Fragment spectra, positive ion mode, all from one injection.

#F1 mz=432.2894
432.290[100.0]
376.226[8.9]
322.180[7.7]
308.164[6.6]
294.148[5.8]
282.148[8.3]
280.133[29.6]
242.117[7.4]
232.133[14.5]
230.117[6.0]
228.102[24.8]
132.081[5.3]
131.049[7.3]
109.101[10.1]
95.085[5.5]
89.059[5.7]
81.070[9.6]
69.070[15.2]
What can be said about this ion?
Precursor loses C4H8 to 376.226. Small ions: 132.081 C9H10N+, 109.101 C8H13+, 95.085 C7H11+, 89.059 C4H9O2+, 81.070 C6H9+, 69.070 C5H9+. Retention 5.5 min.

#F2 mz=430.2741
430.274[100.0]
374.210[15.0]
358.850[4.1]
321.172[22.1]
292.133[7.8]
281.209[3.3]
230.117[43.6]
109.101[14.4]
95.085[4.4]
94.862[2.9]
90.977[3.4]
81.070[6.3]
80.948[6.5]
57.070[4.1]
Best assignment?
Formula candidates: C29H36NO2+, score 0.81. Assuming C29H36NO2+: main product ions: 374.210 C25H28NO2+, 292.133 C19H18NO2+, 230.117 C14H16NO2+, 109.101 C8H13+, 95.085 C7H11+, 81.070 C6H9+, 57.070 C4H9+. Retention 5.6 min.

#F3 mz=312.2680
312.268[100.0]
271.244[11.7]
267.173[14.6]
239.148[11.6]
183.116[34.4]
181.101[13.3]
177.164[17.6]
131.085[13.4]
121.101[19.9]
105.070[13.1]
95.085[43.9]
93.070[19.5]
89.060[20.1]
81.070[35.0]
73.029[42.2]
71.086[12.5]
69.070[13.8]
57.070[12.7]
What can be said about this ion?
Ion formula probably C22H34N+. Retention 5.6 min.
Peaks: 57.070 = C4H9+; 69.070 = C5H9+; 71.086 = C5H11+; 81.070 = C6H9+; 93.070 = C7H9+; 95.085 = C7H11+; 105.070 = C8H9+; 121.101 = C9H13+; 131.085 = C10H11+; 177.164 = C13H21+; 183.116 = C14H15+; 312.268 = precursor

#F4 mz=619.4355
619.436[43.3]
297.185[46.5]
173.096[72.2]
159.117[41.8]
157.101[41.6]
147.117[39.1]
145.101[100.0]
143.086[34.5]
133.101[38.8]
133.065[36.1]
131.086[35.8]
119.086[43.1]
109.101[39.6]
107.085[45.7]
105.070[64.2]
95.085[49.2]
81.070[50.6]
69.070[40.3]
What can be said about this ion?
Formula candidates: C40H59O5+, score 0.65. Top candidate: [M+H]+ of C40H58O5. Assuming C40H59O5+: fragments: 297.185 C20H25O2+, 173.096 C12H13O+, 159.117 C12H15+, 157.101 C12H13+, 147.117 C11H15+, 145.101 C11H13+, 143.086 C11H11+, 133.101 C10H13+, 133.065 C9H9O+, 131.086 C10H11+, 119.086 C9H11+, 109.101 C8H13+, 107.085 C8H11+, 105.070 C8H9+, 95.085 C7H11+, 81.070 C6H9+, 69.070 C5H9+. Retention 5.6 min.

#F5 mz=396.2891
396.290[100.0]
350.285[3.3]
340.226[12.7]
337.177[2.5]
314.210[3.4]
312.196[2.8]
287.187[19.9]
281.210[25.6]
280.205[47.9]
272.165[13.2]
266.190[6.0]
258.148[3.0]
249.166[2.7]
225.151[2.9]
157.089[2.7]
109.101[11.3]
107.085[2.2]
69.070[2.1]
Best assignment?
Ion formula probably C26H38NO2+. Retention 5.7 min.
Peaks: 69.070 = C5H9+; 107.085 = C8H11+; 109.101 = C8H13+; 258.148 = C16H20NO2+; 266.190 = C19H24N+; 272.165 = C17H22NO2+; 280.205 = C20H26N+; 287.187 = C18H25NO2+•; 312.196 = C20H26NO2+; 314.210 = C20H28NO2+; 340.226 = C22H30NO2+; 350.285 = C25H36N+; 396.290 = precursor

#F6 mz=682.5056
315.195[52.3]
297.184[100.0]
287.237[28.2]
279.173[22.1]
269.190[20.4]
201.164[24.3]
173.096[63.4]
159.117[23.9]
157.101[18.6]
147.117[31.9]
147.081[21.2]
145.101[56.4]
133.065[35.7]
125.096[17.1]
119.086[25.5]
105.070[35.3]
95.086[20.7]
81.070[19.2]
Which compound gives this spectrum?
Small ions: 159.117 C12H15+, 157.101 C12H13+, 147.117 C11H15+, 145.101 C11H13+, 119.086 C9H11+, 105.070 C8H9+, 95.086 C7H11+, 81.070 C6H9+. Formula candidates: C42H68NO6+, score 0.31. Retention 5.7 min.

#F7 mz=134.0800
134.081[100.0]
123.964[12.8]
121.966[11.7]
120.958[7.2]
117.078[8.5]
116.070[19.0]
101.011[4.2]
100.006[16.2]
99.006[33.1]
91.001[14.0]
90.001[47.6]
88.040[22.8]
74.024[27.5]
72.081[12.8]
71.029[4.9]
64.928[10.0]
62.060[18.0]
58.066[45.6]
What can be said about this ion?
Precursor loses H2O to 116.070. Small ions: 116.070 C5H10NO2+, 88.040 C3H6NO2+, 74.024 C2H4NO2+, 72.081 C4H10N+, 62.060 C2H8NO+, 58.066 C3H8N+. Retention 5.7 min.

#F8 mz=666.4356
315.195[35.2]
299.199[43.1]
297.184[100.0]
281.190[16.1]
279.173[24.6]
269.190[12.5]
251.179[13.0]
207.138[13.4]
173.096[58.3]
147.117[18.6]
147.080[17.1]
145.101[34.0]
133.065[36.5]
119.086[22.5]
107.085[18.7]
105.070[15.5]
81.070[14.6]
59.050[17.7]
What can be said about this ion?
Ion formula probably C40H60NO7+. Retention 5.8 min.
Peaks: 59.050 = C3H7O+; 81.070 = C6H9+; 105.070 = C8H9+; 107.085 = C8H11+; 119.086 = C9H11+; 133.065 = C9H9O+; 145.101 = C11H13+; 147.080 = C10H11O+; 147.117 = C11H15+; 173.096 = C12H13O+; 207.138 = C13H19O2+; 251.179 = C19H23+; 269.190 = C19H25O+; 281.190 = C20H25O+; 297.184 = C20H25O2+; 299.199 = C20H27O2+; 315.195 = C20H27O3+

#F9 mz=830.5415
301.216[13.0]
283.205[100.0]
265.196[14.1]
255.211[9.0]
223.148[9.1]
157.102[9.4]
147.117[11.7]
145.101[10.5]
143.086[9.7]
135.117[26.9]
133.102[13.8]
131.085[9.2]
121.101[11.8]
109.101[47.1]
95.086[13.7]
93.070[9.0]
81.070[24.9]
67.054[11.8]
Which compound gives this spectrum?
Small ions: 157.102 C12H13+, 147.117 C11H15+, 145.101 C11H13+, 143.086 C11H11+, 135.117 C10H15+, 133.102 C10H13+, 131.085 C10H11+, 121.101 C9H13+, 109.101 C8H13+, 95.086 C7H11+, 93.070 C7H9+, 81.070 C6H9+, 67.054 C5H7+. Retention 5.8 min.

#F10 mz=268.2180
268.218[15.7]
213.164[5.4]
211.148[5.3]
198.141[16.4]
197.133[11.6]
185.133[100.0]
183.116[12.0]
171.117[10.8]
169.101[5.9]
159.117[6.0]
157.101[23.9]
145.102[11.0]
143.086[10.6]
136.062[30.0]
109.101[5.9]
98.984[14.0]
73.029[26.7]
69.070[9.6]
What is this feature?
No annotation. Retention 5.9 min.

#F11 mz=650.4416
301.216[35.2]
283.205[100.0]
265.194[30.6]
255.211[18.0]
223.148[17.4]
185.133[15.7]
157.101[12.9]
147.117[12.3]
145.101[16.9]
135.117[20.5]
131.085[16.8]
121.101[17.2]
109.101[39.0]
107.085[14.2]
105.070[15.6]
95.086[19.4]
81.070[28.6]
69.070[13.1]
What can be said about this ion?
Ion formula probably C40H60NO6+. Retention 6.0 min.
Peaks: 69.070 = C5H9+; 81.070 = C6H9+; 95.086 = C7H11+; 105.070 = C8H9+; 107.085 = C8H11+; 109.101 = C8H13+; 121.101 = C9H13+; 131.085 = C10H11+; 135.117 = C10H15+; 145.101 = C11H13+; 147.117 = C11H15+; 157.101 = C12H13+; 185.133 = C14H17+; 223.148 = C17H19+; 255.211 = C19H27+; 265.194 = C20H25+; 283.205 = C20H27O+; 301.216 = C20H29O2+

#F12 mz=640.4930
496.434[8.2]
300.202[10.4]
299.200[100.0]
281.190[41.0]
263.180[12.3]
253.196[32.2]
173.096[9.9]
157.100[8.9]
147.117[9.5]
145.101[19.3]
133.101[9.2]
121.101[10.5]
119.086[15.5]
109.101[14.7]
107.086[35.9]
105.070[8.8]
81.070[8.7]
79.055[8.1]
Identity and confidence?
Ion formula probably C40H66NO5+. Retention 6.3 min.
Peaks: 79.055 = C6H7+; 81.070 = C6H9+; 105.070 = C8H9+; 107.086 = C8H11+; 109.101 = C8H13+; 119.086 = C9H11+; 121.101 = C9H13+; 133.101 = C10H13+; 145.101 = C11H13+; 147.117 = C11H15+; 173.096 = C12H13O+; 253.196 = C19H25+; 263.180 = C20H23+; 281.190 = C20H25O+; 299.200 = C20H27O2+; 496.434 = C30H58NO4+

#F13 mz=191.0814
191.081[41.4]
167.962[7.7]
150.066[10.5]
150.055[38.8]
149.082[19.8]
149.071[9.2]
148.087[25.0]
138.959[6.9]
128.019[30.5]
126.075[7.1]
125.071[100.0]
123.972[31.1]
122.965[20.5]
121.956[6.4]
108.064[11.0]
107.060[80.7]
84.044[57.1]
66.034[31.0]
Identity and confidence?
Formula candidates: C10H11N2O2+, score 0.71. Top candidate: [M+H]+ of C10H10N2O2. Assuming C10H11N2O2+: main product ions: 150.055 C8H8NO2+, 149.071 C8H9N2O+, 125.071 C6H9N2O+, 107.060 C6H7N2+, 84.044 C4H6NO+, 66.034 C4H4N+. Retention 6.8 min.

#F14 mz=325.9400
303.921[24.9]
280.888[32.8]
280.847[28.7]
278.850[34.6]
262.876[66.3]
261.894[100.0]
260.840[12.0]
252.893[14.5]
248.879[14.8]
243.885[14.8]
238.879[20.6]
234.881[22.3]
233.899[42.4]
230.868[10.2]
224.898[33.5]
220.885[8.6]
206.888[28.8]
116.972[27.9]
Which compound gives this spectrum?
Likely inorganic or metal-containing ion. Retention 8.3 min.

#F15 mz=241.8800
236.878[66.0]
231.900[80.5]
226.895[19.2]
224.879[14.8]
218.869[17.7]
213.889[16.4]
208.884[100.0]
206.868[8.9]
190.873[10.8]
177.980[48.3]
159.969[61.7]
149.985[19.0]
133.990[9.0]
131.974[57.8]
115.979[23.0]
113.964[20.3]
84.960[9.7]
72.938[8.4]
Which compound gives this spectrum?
Likely inorganic or metal-containing ion. Retention 8.3 min.

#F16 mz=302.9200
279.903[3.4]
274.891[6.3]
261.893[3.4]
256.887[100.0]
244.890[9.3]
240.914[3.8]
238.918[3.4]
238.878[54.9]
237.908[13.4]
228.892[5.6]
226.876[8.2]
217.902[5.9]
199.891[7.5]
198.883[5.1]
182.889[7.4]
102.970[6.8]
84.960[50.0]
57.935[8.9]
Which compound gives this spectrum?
Likely inorganic or metal-containing ion. Retention 8.3 min.

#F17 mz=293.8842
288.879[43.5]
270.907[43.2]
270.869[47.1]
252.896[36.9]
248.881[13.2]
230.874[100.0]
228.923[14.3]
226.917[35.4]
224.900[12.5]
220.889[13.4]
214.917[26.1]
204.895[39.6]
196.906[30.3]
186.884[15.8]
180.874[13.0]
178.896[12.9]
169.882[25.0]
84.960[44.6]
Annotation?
Likely inorganic or metal-containing ion. Retention 8.4 min.

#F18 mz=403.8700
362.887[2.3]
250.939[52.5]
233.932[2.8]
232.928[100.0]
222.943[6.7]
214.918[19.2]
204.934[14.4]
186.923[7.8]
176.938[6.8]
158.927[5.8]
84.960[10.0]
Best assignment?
Likely inorganic or metal-containing ion. Retention 8.4 min.

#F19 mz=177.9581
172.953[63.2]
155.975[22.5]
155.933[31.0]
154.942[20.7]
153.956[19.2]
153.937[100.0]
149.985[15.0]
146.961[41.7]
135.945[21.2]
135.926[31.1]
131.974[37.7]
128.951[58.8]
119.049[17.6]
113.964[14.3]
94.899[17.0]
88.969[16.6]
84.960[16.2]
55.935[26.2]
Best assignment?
Likely inorganic or metal-containing ion. Retention 8.4 min.

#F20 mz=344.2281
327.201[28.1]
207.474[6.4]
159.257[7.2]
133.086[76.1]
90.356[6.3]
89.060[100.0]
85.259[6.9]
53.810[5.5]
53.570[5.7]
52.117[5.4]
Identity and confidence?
heptaethylene glycol, OCCOCCOCCOCCOCCOCCOCCO; C14H30O8, [M+NH4]+. No standard was run. Likely class: Organooxygen compounds. Retention 8.9 min.
Ranked candidates for C14H30O8 [M+NH4]+: heptaethylene glycol, OCCOCCOCCOCCOCCOCCOCCO 0.95; other 0.05
Peaks: 89.060 = C4H9O2+ (piece *CCOCCO); 133.086 = C6H13O3+ (piece *CCOCCOCCO); 327.201 = C14H31O8+

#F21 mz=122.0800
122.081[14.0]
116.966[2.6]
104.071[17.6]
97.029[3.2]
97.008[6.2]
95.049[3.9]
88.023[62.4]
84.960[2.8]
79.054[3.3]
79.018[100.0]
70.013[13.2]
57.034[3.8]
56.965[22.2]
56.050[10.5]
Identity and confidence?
Precursor loses H2O to 104.071. Small ions: 104.071 C4H10NO2+, 56.050 C3H6N+. Retention 9.1 min.

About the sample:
Source given for the study: environmental samples
Mass spectrometer: Q Exactive
Preparation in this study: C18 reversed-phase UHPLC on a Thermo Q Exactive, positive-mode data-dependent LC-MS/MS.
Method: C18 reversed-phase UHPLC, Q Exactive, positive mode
Project: EMP 500 Metabolomics
Tags: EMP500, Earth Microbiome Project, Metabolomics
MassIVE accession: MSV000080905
